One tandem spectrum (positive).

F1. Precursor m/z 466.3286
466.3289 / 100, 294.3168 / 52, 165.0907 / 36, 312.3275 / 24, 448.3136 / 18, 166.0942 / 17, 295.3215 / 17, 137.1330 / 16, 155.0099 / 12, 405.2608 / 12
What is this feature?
Ion formula C23H49NO6P+; adduct and structure open. A better scan would help confirm this. Elutes at 5.8 min.

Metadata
Organism: Homo sapiens
Instrument: maXis
Preparation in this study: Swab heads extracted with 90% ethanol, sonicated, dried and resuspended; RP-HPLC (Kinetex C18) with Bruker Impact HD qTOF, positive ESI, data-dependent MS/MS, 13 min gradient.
Material: feces (swab extract)
Extract: 90% ethanol
Method: RP C18 LC-MS/MS positive, maXis qTOF
Data set: AMG 500 antibiotics 09222016
Tags: Fecal, American Gut, antibiotic
